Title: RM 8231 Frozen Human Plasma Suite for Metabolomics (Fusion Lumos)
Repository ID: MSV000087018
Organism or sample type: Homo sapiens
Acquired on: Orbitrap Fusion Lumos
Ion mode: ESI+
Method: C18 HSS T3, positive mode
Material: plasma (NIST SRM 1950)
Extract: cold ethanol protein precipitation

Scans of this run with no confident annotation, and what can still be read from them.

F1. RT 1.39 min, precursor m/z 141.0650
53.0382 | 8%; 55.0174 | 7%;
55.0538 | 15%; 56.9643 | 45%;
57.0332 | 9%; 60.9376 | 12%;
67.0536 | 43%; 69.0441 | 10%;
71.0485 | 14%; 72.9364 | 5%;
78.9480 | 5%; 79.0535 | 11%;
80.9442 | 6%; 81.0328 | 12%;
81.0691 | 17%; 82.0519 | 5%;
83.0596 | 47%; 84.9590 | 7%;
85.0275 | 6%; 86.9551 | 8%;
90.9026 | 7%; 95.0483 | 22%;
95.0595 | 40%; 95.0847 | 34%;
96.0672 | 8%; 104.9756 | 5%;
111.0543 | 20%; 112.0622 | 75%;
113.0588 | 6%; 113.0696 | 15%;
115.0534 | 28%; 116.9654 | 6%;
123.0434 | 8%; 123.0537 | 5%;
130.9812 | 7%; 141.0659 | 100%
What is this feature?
Best ion formula, uncertain: C6H9N2O2+. (p = 0.86).
Fragment ions: 53.0382 = C4H5+; 55.0174 = C3H3O+; 55.0538 = C4H7+; 57.0332 = C3H5O+; 67.0536 = C5H7+; 69.0441 = C3H5N2+; 71.0485 = C4H7O+; 81.0328 = C5H5O+; 83.0596 = C4H7N2+; 85.0275 = C4H5O2+; 95.0595 = C5H7N2+; 111.0543 = C5H7N2O+; 113.0696 = C5H9N2O+; 123.0537 = C6H7N2O+; 141.0659 = precursor

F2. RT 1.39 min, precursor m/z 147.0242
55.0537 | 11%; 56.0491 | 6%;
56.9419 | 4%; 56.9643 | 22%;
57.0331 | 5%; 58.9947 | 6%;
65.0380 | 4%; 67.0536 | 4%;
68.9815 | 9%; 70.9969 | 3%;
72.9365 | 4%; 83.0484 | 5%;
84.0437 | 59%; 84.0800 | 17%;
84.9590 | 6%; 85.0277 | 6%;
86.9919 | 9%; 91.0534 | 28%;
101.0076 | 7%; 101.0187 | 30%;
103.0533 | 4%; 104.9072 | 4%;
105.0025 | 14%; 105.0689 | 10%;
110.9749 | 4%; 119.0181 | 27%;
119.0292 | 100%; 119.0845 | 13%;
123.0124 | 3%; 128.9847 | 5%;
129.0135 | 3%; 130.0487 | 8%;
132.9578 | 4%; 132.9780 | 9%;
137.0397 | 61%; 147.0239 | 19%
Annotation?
Neutral losses: CO to 119.0292, CH2O2 to 101.0187.

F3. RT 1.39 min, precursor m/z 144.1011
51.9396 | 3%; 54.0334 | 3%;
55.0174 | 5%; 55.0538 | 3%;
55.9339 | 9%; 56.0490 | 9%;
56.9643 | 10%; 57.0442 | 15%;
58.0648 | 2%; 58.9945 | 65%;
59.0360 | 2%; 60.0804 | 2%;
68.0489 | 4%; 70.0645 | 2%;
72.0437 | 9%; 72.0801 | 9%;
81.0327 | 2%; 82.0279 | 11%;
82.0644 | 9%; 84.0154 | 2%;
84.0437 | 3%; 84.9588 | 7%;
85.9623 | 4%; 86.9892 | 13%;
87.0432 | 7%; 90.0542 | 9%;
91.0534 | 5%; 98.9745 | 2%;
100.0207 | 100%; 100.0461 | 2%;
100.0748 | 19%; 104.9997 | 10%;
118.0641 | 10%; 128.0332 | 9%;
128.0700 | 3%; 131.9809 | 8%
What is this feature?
The ion is C7H14NO2+. A better scan would help confirm this. Some main peaks are unassigned, so the spectrum may be mixed.

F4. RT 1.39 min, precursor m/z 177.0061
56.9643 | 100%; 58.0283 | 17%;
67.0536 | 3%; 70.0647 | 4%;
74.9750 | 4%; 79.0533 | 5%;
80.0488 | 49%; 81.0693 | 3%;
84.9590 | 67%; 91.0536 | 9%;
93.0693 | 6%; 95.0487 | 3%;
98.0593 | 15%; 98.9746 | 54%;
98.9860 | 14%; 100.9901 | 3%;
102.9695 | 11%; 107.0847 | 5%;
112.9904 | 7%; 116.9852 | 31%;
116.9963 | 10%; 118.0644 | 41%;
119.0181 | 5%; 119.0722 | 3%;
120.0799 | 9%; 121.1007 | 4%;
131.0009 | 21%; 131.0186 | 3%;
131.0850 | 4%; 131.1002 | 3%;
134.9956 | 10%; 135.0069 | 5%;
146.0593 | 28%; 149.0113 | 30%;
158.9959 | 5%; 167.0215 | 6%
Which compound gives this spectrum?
Likely calcium adduct ion: CaC4H9O5+. (p = 0.90)

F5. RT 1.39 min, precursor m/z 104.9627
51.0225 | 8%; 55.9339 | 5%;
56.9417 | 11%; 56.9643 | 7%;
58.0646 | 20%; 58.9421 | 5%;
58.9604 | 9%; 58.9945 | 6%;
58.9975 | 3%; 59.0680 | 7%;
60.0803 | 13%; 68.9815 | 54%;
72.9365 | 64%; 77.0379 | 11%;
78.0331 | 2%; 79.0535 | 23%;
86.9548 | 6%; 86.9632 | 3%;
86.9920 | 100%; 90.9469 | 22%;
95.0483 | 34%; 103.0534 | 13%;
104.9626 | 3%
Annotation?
Neutral losses: CH4O to 72.9365.

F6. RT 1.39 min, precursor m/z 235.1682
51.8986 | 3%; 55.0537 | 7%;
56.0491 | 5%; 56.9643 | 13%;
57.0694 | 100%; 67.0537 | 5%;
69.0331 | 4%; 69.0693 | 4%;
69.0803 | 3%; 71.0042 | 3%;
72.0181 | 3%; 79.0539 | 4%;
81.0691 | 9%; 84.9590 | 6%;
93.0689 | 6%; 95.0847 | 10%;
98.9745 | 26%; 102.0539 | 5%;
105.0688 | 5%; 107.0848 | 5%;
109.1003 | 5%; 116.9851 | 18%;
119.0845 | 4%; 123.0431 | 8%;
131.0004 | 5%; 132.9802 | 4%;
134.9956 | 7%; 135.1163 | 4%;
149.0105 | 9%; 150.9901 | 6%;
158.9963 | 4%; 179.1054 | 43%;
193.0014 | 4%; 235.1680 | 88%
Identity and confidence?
Tentatively 3,5-Ditert-butyl-4-hydroxybenzaldehyde, CC(C)(C)c1cc(C=O)cc(C(C)(C)C)c1O or a related isomer (C15H22O2, [M+H]+). (p = 0.51).
Possible structures for C15H22O2 [M+H]+ (probability): 3,5-Ditert-butyl-4-hydroxybenzaldehyde, CC(C)(C)c1cc(C=O)cc(C(C)(C)C)c1O (35%); 3,5-Di-tert-butylsalicylaldehyde, CC(C)(C)c1cc(C=O)c(O)c(C(C)(C)C)c1 (12%); something else (53%)
Fragment ions: 55.0537 = C4H7+; 57.0694 = C4H9+; 67.0537 = C5H7+; 69.0331 = C4H5O+; 69.0693 = C5H9+; 81.0691 = C6H9+; 93.0689 = C7H9+; 95.0847 = C7H11+; 105.0688 = C8H9+; 107.0848 = C8H11+; 109.1003 = C8H13+; 119.0845 = C9H11+; 123.0431 = C7H7O2+; 179.1054 = C11H15O2+; 235.1680 = precursor

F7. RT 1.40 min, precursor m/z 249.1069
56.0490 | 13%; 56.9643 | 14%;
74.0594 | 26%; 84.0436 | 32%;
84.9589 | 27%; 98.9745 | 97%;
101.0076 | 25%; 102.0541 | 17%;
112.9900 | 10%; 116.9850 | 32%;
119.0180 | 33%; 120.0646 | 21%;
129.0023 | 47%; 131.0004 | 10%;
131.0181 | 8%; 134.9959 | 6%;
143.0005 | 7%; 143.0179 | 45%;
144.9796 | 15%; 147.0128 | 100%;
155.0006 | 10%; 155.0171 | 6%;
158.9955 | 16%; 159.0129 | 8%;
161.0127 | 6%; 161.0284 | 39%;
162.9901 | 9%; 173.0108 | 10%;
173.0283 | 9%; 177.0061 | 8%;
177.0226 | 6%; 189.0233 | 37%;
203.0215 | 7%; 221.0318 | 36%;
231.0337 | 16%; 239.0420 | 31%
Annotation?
The ion is C9H17N2O6+. Some main peaks are unassigned, so the spectrum may be mixed.

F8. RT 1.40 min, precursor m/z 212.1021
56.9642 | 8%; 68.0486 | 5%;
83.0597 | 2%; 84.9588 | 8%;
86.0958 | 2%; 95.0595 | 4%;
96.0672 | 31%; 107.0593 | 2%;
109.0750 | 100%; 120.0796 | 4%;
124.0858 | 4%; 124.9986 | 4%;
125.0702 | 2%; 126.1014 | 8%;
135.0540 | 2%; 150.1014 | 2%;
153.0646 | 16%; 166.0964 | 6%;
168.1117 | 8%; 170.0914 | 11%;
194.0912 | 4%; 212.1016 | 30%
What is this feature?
[M+H]+ of C9H13N3O3, probably N-Acetyl-3-methylhistidine, CC(=O)NC(Cc1cncn1C)C(=O)O. Class: Carboxylic acids and derivatives. (p = 0.75).
Possible structures for C9H13N3O3 [M+H]+ (probability): N-Acetyl-3-methylhistidine, CC(=O)NC(Cc1cncn1C)C(=O)O (75%); something else (25%)
Fragment ions: 68.0486 = C4H6N+; 109.0750 = C6H9N2+; 124.0858 = C6H10N3+; 126.1014 = C6H12N3+; 153.0646 = C7H9N2O2+ (*C(Cc1cncn1C)C(=O)O); 166.0964 = C8H12N3O+; 168.1117 = C8H14N3O+; 170.0914 = C7H12N3O2+; 212.1016 = precursor

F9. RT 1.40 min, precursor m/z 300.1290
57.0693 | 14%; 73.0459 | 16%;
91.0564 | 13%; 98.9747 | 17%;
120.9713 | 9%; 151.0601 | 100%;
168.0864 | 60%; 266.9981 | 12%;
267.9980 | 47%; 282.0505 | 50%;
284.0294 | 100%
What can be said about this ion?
Neutral losses: C5H8O4 to 168.0864. By mass alone: 168.0864 C6H10N5O+, 151.0601 C6H7N4O+, 57.0693 C4H9+.

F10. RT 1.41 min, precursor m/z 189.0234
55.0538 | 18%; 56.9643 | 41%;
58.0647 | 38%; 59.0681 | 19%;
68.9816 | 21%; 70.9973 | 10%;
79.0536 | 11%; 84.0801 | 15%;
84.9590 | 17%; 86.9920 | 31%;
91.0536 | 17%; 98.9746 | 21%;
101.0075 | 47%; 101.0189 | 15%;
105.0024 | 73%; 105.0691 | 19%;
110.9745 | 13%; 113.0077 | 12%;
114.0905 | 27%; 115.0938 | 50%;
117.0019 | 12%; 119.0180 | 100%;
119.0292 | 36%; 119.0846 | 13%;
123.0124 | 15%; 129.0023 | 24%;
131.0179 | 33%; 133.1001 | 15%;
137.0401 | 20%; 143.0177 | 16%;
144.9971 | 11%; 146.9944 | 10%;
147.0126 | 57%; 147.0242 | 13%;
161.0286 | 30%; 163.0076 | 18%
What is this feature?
Neutral losses: CO to 161.0286, C2H2O to 147.0126, CH2O2 to 143.0177, C2H4O2 to 129.0023.

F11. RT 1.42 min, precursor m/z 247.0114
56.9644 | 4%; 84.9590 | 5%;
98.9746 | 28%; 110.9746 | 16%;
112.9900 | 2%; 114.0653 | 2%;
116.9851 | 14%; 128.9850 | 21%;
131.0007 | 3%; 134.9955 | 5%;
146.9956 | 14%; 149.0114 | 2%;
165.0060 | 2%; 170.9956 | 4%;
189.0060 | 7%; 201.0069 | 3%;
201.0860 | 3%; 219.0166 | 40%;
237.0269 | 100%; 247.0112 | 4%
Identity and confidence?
Likely calcium adduct ion: CaC7H11O7+. (p = 0.86)

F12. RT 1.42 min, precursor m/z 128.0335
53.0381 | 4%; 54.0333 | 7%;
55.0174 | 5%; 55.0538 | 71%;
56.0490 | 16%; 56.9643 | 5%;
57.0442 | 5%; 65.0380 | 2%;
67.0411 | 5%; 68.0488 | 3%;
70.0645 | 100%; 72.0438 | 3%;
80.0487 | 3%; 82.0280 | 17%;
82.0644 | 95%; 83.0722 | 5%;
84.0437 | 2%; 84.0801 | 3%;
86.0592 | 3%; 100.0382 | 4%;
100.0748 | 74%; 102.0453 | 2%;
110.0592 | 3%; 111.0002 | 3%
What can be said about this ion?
Best ion formula, uncertain: C5H6NO3+. The call may need more than this one scan. Some main peaks are unassigned, so the spectrum may be mixed.

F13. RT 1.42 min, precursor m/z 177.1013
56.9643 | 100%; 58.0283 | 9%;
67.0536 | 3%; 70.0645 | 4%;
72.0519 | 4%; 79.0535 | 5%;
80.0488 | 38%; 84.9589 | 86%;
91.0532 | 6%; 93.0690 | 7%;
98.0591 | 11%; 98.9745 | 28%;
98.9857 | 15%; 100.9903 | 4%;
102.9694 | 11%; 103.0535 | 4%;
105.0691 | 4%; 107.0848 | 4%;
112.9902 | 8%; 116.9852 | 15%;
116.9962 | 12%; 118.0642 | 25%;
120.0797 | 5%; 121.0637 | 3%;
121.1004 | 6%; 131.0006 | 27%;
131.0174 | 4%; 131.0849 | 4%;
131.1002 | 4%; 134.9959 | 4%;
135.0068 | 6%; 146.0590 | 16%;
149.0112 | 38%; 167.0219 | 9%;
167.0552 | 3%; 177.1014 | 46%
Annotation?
The ion is C10H13N2O+. Some main peaks are unassigned, so the spectrum may be mixed.

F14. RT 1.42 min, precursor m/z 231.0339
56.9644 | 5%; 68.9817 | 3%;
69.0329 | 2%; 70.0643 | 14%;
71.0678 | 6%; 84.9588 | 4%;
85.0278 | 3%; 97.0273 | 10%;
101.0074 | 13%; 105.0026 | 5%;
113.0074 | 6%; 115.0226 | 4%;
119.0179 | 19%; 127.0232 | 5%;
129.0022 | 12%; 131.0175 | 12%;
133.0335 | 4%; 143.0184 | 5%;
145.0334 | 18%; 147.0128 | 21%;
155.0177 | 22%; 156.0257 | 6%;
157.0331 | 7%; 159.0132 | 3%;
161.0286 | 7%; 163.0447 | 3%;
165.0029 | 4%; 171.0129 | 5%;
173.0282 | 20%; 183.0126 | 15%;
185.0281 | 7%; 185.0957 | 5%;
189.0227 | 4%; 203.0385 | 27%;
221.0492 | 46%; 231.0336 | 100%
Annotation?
Neutral losses: CO to 203.0385, CH2O2 to 185.0281, C2H2O3 to 157.0331, C3H2O3 to 145.0334.

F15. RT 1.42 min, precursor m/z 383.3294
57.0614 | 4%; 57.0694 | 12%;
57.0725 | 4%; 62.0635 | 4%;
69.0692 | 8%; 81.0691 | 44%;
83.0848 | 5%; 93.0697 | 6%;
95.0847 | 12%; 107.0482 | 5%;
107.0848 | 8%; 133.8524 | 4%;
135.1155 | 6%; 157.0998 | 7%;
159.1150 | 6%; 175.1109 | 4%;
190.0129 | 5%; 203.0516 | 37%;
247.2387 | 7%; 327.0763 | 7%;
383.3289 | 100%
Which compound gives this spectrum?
Tentatively 3,5-cholestadien-7-one, CC(C)CCCC(C)C1CCC2C3C(=O)C=C4C=CCCC4(C)C3CCC12C or a related isomer (C27H42O, [M+H]+). Class: Steroids and steroid derivatives. (p = 0.50).
Possible structures for C27H42O [M+H]+ (probability): 3,5-cholestadien-7-one, CC(C)CCCC(C)C1CCC2C3C(=O)C=C4C=CCCC4(C)C3CCC12C (41%); CC(C)CCCC(C)C1CCC2C3=CC=C4CC(=O)CCC4(C)C3CCC21C (20%); CC(C)CCCC(C)C1CCC2C3=CC(=O)C4CC=CCC4(C)C3CCC21C (6%); something else (33%)
Fragment ions: 57.0694 = C4H9+; 69.0692 = C5H9+; 81.0691 = C6H9+; 83.0848 = C6H11+; 93.0697 = C7H9+; 95.0847 = C7H11+; 107.0482 = C7H7O+; 107.0848 = C8H11+; 135.1155 = C10H15+; 157.0998 = C12H13+; 159.1150 = C12H15+; 175.1109 = C12H15O+; 383.3289 = precursor

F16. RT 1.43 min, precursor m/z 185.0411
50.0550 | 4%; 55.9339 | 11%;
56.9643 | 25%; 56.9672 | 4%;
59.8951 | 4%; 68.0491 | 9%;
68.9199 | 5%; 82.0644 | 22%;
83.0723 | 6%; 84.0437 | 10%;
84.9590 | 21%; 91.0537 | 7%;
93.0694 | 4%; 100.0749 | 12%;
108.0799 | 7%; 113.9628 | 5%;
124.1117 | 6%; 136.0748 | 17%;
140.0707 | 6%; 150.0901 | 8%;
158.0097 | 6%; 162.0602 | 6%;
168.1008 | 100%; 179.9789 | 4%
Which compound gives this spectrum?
Best ion formula, uncertain: C6H10NaO5+. A better scan would help confirm this. Some main peaks are unassigned, so the spectrum may be mixed.
